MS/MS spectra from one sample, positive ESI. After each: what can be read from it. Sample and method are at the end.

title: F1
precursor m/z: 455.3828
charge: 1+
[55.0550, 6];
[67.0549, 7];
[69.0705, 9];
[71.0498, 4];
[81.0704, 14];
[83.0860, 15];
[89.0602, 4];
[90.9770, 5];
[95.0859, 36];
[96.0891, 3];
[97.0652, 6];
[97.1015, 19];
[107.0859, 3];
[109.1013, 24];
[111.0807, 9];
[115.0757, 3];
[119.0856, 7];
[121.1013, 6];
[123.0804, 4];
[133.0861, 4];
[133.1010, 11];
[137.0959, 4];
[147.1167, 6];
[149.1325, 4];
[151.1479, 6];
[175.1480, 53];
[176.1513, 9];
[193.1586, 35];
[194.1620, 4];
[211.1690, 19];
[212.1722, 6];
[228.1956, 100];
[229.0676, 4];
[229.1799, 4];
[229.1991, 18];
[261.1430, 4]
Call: Ion formula probably C26H51N2O4+. Retention 4.0 min.
Peaks: 229.1799 C13H25O3+; 228.1956 C13H26NO2+; 211.1690 C13H23O2+; 193.1586 C13H21O+; 175.1480 C13H19+; 151.1479 C11H19+; 149.1325 C11H17+; 147.1167 C11H15+; 133.1010 C10H13+; 123.0804 C8H11O+; 121.1013 C9H13+; 119.0856 C9H11+; 111.0807 C7H11O+; 109.1013 C8H13+; 97.1015 C7H13+; 97.0652 C6H9O+; 95.0859 C7H11+; 83.0860 C6H11+; 81.0704 C6H9+; 71.0498 C4H7O+; 69.0705 C5H9+; 67.0549 C5H7+; 55.0550 C4H7+

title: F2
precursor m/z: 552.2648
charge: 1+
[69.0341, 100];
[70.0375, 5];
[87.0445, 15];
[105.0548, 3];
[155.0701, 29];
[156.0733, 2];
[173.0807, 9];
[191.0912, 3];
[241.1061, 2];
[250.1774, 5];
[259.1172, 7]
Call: [M+NH4]+ of C24H38O13, probably CC(O)CC(=O)OC(C)CC(=O)OC(C)CC(=O)OC(C)CC(=O)OC(C)CC(=O)OC(C)CC(=O)O. Likely class: Carboxylic acids and derivatives. Retention 4.1 min.
Peaks: 259.1172 C12H19O6+; 173.0807 C8H13O4+; 155.0701 C8H11O3+; 87.0445 C4H7O2+; 69.0341 C4H5O+
Chance of each structure for C24H38O13 [M+NH4]+: CC(O)CC(=O)OC(C)CC(=O)OC(C)CC(=O)OC(C)CC(=O)OC(C)CC(=O)OC(C)CC(=O)O: 0.78; something else: 0.22

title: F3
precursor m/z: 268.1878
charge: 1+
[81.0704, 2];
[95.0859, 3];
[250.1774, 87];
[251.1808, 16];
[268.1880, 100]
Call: Tentative formulas, best first: C13H27NNaO3+ (score 0.34, explains 74%). Mass differences fit H2O to 250.1774. Retention 4.1 min.

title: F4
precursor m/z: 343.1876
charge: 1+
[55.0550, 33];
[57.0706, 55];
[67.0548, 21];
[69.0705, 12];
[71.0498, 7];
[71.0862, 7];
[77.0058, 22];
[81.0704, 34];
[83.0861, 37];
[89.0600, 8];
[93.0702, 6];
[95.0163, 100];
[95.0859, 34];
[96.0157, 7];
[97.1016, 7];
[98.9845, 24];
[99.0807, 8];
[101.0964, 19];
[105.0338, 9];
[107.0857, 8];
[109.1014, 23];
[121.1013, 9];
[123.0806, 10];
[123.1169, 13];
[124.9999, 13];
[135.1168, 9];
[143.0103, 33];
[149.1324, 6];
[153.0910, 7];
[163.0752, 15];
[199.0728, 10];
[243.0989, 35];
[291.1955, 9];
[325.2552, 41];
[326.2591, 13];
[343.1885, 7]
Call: Ion formula probably C14H32O7P+. Retention 4.1 min.
Peaks: 343.1885 precursor; 243.0989 C8H20O6P+; 199.0728 C6H16O5P+; 163.0752 C10H11O2+; 153.0910 C9H13O2+; 149.1324 C11H17+; 143.0103 C2H8O5P+; 135.1168 C10H15+; 124.9999 C2H6O4P+; 123.1169 C9H15+; 123.0806 C8H11O+; 121.1013 C9H13+; 109.1014 C8H13+; 107.0857 C8H11+; 105.0338 C7H5O+; 101.0964 C6H13O+; 99.0807 C6H11O+; 98.9845 H4O4P+; 97.1016 C7H13+; 95.0859 C7H11+; 93.0702 C7H9+; 89.0600 C4H9O2+; 83.0861 C6H11+; 81.0704 C6H9+; 71.0862 C5H11+; 71.0498 C4H7O+; 69.0705 C5H9+; 67.0548 C5H7+; 57.0706 C4H9+; 55.0550 C4H7+
Chance of each structure for C14H31O7P [M+H]+: bis(2-butoxyethyl) 2-hydroxyethyl phosphate, CCCCOCCOP(=O)(OCCO)OCCOCCCC: 0.30; CCCCOCCOCCOP(=O)(O)OCCOCCCC (in silico): 0.03; something else: 0.67

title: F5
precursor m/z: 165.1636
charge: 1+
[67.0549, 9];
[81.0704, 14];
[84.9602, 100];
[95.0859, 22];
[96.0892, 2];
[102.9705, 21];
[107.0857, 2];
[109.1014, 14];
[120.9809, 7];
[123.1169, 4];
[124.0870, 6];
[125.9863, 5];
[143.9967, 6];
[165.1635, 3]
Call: Ion formula probably C12H21+. Much of the strong signal is not assigned to this ion. Retention 4.1 min.

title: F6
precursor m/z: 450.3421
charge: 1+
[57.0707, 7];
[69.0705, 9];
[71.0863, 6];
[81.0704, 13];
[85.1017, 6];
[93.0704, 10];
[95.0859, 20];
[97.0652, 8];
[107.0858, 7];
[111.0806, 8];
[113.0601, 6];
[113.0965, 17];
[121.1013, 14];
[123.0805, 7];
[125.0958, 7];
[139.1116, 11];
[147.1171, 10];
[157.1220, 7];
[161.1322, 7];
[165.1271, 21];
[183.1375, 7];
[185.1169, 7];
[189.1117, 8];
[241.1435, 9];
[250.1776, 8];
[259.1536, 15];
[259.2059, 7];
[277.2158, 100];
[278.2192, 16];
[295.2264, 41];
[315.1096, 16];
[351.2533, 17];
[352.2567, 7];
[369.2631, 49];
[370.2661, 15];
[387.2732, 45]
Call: Small ions: 147.1171 C11H15+, 139.1116 C9H15O+, 125.0958 C8H13O+, 123.0805 C8H11O+, 121.1013 C9H13+, 113.0965 C7H13O+, 113.0601 C6H9O2+, 111.0806 C7H11O+, 107.0858 C8H11+, 97.0652 C6H9O+, 95.0859 C7H11+, 93.0704 C7H9+, 85.1017 C6H13+, 81.0704 C6H9+. Retention 4.1 min.

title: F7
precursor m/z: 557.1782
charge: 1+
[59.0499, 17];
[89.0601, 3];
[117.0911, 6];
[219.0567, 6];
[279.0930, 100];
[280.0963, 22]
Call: Ion formula C36H31O2P2+; adduct and structure open. Retention 4.2 min.

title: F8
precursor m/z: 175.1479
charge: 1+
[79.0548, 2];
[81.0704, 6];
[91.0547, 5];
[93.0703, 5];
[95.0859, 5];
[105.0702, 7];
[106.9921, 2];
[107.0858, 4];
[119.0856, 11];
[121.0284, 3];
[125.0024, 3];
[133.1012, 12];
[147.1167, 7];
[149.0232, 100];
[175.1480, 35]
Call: Ion formula C13H19+; adduct and structure open. A better scan would help confirm this. Much of the strong signal is not assigned to this ion. Retention 4.2 min.

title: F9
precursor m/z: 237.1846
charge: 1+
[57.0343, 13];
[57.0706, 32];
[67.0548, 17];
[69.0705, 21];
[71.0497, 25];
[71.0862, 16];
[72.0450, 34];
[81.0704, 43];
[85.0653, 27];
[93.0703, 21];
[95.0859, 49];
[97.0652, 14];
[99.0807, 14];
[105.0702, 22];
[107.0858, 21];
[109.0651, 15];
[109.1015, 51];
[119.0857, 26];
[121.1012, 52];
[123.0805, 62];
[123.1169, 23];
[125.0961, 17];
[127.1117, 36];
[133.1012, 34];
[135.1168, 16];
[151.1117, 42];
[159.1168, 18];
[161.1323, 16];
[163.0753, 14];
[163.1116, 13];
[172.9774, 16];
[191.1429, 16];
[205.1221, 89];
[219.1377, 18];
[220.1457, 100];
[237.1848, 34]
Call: Ion formula C15H25O2+; adduct and structure open. Retention 4.2 min.
Peaks: 237.1848 precursor; 191.1429 C13H19O+; 163.1116 C11H15O+; 161.1323 C12H17+; 159.1168 C12H15+; 151.1117 C10H15O+; 135.1168 C10H15+; 133.1012 C10H13+; 127.1117 C8H15O+; 125.0961 C8H13O+; 123.1169 C9H15+; 123.0805 C8H11O+; 121.1012 C9H13+; 119.0857 C9H11+; 109.1015 C8H13+; 109.0651 C7H9O+; 107.0858 C8H11+; 105.0702 C8H9+; 99.0807 C6H11O+; 97.0652 C6H9O+; 95.0859 C7H11+; 93.0703 C7H9+; 85.0653 C5H9O+; 81.0704 C6H9+; 71.0862 C5H11+; 71.0497 C4H7O+; 69.0705 C5H9+; 67.0548 C5H7+; 57.0706 C4H9+; 57.0343 C3H5O+

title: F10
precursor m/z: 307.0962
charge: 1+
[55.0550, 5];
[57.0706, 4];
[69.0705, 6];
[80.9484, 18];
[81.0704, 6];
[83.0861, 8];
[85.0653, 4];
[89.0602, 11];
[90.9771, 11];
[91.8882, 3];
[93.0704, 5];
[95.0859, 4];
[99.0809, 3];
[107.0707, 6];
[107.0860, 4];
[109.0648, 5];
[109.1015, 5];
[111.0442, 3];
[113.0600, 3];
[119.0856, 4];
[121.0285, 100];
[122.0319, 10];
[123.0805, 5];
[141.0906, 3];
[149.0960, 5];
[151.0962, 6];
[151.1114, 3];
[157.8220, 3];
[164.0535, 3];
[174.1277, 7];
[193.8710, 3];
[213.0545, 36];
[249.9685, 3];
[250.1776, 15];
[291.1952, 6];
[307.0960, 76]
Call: Likely formula C19H14O4 ([M+H]+, ion C19H15O4+). Retention 4.2 min.
Peaks: 307.0960 precursor; 213.0545 C13H9O3+; 121.0285 C7H5O2+; 109.0648 C7H9O+; 93.0704 C7H9+; 55.0550 C4H7+

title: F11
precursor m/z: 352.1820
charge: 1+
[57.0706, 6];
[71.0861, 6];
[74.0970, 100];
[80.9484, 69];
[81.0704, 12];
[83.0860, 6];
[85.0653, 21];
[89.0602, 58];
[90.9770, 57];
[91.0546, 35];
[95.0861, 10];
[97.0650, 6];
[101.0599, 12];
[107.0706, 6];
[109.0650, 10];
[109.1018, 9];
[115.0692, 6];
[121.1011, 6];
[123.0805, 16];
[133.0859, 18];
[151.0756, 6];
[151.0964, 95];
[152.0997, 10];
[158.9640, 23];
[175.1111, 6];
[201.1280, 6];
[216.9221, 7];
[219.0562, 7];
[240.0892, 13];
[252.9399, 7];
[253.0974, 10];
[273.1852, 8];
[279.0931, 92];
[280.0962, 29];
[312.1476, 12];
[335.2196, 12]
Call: Small ions: 151.0756 C9H11O2+, 133.0859 C6H13O3+, 123.0805 C8H11O+, 121.1011 C9H13+, 109.1018 C8H13+, 109.0650 C7H9O+, 107.0706 C4H11O3+, 101.0599 C5H9O2+, 97.0650 C6H9O+, 95.0861 C7H11+, 91.0546 C7H7+, 89.0602 C4H9O2+, 85.0653 C5H9O+, 83.0860 C6H11+, 81.0704 C6H9+, 74.0970 C4H12N+, 71.0861 C5H11+. Often a marker: 133.0859 (polyethylene glycol unit), 91.0546 (benzyl or tropylium), 89.0602 (polyethylene glycol unit); isomers are possible. Retention 4.2 min.

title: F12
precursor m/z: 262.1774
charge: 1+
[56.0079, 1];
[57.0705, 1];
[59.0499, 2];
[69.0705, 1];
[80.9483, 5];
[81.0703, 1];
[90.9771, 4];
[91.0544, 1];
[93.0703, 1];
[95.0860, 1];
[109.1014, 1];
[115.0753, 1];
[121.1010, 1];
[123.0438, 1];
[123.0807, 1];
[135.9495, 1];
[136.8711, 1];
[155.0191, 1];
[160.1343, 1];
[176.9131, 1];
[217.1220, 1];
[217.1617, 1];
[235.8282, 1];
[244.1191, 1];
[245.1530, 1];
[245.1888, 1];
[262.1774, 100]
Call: Ion formula C14H25NNaO2+; adduct and structure open. Another ion of the same compound would help confirm this. Retention 4.2 min.

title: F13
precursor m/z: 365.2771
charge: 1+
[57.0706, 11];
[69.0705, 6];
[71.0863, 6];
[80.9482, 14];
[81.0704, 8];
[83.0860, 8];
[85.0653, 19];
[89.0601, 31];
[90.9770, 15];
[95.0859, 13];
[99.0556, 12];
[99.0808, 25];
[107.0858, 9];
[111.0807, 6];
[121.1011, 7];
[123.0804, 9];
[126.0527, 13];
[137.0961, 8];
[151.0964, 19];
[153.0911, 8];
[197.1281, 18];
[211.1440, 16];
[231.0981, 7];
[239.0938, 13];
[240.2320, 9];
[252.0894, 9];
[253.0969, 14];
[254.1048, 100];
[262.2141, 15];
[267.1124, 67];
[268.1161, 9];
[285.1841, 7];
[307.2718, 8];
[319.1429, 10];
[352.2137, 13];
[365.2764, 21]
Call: Ion formula probably C19H38N2NaO3+. A better scan would help confirm this. Much of the strong signal is not assigned to this ion. Retention 4.2 min.

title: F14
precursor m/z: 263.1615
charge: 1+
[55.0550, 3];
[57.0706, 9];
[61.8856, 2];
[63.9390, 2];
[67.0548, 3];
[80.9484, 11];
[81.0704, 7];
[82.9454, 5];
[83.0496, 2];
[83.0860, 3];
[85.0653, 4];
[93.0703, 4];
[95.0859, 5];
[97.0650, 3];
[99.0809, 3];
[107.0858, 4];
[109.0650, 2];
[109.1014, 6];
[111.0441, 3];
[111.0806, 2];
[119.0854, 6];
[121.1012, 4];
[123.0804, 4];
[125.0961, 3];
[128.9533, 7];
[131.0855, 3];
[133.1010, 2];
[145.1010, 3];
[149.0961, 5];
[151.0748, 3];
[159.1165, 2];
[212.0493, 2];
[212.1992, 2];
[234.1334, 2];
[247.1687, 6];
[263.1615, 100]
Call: Ion formula probably C14H24NaO3+. Another ion of the same compound would help confirm this. Retention 4.3 min.
Peaks: 263.1615 precursor; 159.1165 C12H15+; 151.0748 C9H11O2+; 149.0961 C10H13O+; 145.1010 C11H13+; 133.1010 C10H13+; 131.0855 C10H11+; 125.0961 C8H13O+; 123.0804 C8H11O+; 121.1012 C9H13+; 119.0854 C9H11+; 111.0806 C7H11O+; 111.0441 C6H7O2+; 109.1014 C8H13+; 109.0650 C7H9O+; 107.0858 C8H11+; 99.0809 C6H11O+; 97.0650 C6H9O+; 95.0859 C7H11+; 93.0703 C7H9+; 85.0653 C5H9O+; 83.0860 C6H11+; 83.0496 C5H7O+; 81.0704 C6H9+; 67.0548 C5H7+; 57.0706 C4H9+; 55.0550 C4H7+

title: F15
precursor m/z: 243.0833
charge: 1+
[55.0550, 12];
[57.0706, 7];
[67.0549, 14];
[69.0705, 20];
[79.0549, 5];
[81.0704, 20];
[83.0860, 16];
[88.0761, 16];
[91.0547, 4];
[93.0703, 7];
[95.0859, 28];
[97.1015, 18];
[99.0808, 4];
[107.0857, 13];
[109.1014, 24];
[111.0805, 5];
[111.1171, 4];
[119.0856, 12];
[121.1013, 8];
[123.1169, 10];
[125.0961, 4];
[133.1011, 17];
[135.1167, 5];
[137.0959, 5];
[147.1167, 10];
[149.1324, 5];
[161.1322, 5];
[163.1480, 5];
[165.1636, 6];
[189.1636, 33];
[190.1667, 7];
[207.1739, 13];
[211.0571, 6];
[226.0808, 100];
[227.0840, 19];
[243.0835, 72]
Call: Small ions: 119.0856 C9H11+, 93.0703 C7H9+, 83.0860 C6H11+, 81.0704 C6H9+, 79.0549 C6H7+. Retention 4.3 min.

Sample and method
Mass spectrometer: Q Exactive
Run type: blank
Data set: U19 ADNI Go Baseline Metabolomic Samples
Tags: plasma
